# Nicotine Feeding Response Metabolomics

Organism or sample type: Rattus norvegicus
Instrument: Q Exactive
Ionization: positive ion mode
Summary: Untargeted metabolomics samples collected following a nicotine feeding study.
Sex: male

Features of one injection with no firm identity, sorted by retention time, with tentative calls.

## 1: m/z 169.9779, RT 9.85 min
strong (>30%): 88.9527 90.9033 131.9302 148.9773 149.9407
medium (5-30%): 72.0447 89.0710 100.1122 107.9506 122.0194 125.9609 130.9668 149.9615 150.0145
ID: Reads as inorganic or metal-containing ion. (p = 0.80)

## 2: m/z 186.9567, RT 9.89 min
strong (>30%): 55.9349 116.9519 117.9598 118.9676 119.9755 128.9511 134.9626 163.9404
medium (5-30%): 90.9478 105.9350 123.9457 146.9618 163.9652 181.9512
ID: Reads as inorganic or metal-containing ion. (p = 0.80)

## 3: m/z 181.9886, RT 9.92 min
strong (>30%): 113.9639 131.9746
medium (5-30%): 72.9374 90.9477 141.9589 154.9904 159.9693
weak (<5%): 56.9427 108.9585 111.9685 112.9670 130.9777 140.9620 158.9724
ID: Reads as inorganic or metal-containing ion. (p = 0.80)

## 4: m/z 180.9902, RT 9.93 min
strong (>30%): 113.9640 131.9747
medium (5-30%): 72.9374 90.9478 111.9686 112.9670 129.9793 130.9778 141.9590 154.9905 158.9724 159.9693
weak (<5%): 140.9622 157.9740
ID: Reads as inorganic or metal-containing ion. (p = 0.80)

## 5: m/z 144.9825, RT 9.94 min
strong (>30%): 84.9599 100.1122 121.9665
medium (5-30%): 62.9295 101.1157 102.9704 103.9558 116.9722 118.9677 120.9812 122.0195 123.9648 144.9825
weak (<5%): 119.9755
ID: Reads as inorganic or metal-containing ion. (p = 0.80)

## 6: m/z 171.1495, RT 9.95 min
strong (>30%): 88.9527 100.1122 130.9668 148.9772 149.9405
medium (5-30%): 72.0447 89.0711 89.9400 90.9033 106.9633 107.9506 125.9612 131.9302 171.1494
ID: C9H19N2O+; most likely C9H18N2O as [M+H]+. No structure assigned. Some main peaks are unassigned, so the spectrum may be mixed.

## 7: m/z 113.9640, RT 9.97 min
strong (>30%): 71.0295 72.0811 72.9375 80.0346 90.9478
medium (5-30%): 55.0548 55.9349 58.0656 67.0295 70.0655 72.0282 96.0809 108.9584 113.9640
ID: Likely iron adduct ion: FeC2H4NO+. A better scan would help confirm this. (p = 0.95)

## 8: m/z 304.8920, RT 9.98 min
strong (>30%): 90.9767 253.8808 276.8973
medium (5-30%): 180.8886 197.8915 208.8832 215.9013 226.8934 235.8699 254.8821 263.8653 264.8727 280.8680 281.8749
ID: Reads as inorganic or metal-containing ion. (p = 0.80)

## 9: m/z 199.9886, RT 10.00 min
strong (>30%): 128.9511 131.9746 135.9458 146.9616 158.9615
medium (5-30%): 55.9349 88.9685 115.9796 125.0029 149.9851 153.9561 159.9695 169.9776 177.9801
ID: Reads as inorganic or metal-containing ion. (p = 0.80)

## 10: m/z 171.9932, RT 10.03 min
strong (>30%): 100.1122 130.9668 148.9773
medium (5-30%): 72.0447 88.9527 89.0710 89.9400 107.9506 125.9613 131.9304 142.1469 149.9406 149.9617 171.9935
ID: Reads as inorganic or metal-containing ion. (p = 0.80)

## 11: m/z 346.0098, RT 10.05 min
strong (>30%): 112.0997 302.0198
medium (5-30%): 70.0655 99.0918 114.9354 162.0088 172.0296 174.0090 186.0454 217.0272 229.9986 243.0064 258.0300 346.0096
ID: Losses from the precursor: CO2 to 302.0198. By mass alone: 99.0918 C5H11N2+, 70.0655 C4H8N+. Often a marker: 70.0655 (proline immonium); isomers are possible.

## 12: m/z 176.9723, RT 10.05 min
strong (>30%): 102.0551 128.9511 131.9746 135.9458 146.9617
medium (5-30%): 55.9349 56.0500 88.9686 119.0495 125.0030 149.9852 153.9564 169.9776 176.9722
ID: Reads as inorganic or metal-containing ion. (p = 0.80)

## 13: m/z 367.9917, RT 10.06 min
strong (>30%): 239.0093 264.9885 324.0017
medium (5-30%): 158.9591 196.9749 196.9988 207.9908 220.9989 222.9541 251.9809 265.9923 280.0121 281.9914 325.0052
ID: Reads as metal adduct ion. (p = 0.78)

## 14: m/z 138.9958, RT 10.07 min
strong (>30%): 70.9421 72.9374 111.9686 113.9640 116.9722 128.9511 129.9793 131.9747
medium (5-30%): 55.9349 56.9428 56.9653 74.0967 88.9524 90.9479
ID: Reads as inorganic or metal-containing ion. (p = 0.80)

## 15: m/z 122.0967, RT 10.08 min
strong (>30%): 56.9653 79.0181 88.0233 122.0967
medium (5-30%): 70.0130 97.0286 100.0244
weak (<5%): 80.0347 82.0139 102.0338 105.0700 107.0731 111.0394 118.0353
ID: Best ion formula, uncertain: C8H12N+. The call may need more than this one scan. Some main peaks are unassigned, so the spectrum may be mixed.

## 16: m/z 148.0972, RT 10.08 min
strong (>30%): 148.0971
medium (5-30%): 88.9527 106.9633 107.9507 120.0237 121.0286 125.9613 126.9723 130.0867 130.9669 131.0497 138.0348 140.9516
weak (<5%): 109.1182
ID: Best ion formula, uncertain: C6H14NO3+.

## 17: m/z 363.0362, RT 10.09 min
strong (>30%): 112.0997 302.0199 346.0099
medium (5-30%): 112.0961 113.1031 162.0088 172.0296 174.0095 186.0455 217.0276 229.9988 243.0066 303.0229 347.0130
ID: Losses from the precursor: NH3 to 346.0099.

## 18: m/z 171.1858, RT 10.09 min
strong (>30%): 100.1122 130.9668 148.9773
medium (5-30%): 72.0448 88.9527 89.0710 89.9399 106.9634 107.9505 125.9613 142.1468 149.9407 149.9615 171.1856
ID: Best ion formula, uncertain: C10H23N2+. Some main peaks are unassigned, so the spectrum may be mixed.

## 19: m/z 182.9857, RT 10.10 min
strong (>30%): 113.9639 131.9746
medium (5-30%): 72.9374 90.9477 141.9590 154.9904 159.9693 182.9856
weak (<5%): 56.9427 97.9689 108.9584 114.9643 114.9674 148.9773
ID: Reads as inorganic or metal-containing ion. (p = 0.80)

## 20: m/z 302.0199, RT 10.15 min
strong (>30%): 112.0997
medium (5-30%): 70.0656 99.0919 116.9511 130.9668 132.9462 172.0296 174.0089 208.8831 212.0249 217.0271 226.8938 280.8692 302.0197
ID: By mass alone: 99.0919 C5H11N2+, 70.0656 C4H8N+. Often a marker: 70.0656 (proline immonium); isomers are possible.

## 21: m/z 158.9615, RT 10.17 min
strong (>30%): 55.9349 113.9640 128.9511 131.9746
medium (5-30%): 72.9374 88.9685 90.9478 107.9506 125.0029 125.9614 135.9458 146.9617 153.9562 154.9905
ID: Reads as inorganic or metal-containing ion. (p = 0.80)

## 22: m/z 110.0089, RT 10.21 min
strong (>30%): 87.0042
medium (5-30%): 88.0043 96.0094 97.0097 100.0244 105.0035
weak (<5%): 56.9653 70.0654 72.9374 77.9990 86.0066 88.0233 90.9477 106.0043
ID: Likely magnesium adduct ion: MgC3H4NO2+. (p = 0.94)

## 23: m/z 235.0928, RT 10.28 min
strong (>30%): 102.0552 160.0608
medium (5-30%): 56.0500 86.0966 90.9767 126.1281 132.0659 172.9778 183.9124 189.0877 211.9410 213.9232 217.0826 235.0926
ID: [M+H]+ of C8H14N2O6, probably Ethylenediaminetriacetic acid, O=C(O)CNCCN(CC(=O)O)CC(=O)O. Likely class: Carboxylic acids and derivatives. (p = 0.72).
Assigned peaks: 235.0926: C8H15N2O6+ (precursor) | 217.0826: C8H13N2O5+ | 189.0877: C7H13N2O4+ | 160.0608: C6H10NO4+ from *CCN(CC(=O)O)CC(=O)O | 132.0659: C5H10NO3+ | 102.0552: C4H8NO2+ from *CCNCC(=O)O | 86.0966: C5H12N+ | 56.0500: C3H6N+
Structure candidates for C8H14N2O6 [M+H]+, most likely first: Ethylenediaminetriacetic acid, O=C(O)CNCCN(CC(=O)O)CC(=O)O (72%) | none of these (28%)

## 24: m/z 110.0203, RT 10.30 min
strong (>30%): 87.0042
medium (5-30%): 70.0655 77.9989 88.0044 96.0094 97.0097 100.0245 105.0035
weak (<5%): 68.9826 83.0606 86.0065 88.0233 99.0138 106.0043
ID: Likely magnesium adduct ion: MgC2H4N3O+. (p = 0.91)

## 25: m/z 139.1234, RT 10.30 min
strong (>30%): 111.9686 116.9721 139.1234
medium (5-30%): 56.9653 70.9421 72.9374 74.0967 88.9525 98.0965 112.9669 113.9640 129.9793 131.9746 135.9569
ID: Best ion formula, uncertain: C8H15N2+. The call may need more than this one scan. Some main peaks are unassigned, so the spectrum may be mixed.

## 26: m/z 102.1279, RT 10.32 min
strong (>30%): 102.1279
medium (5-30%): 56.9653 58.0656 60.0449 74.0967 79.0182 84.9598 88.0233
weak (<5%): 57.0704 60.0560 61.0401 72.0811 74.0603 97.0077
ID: C6H16N+; most likely C6H15N as [M+H]+. No structure assigned.

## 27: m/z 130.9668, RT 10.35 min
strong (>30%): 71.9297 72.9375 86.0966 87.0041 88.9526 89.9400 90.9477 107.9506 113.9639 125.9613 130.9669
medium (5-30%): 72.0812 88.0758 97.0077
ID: Likely iron adduct ion: FeC2H5NO2+. (p = 0.97)

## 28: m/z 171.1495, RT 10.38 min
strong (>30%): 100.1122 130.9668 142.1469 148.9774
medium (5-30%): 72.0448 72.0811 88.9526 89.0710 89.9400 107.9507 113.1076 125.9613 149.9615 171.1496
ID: C9H19N2O+; most likely C9H18N2O as [M+H]+. No structure assigned.

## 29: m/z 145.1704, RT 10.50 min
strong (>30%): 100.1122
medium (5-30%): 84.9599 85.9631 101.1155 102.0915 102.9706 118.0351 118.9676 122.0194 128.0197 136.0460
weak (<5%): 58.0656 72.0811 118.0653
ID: C8H21N2+; most likely C8H20N2 as [M+H]+. No structure assigned. (p = 0.74).
Assigned peaks: 100.1122: C6H14N+ | 72.0811: C4H10N+ | 58.0656: C3H8N+
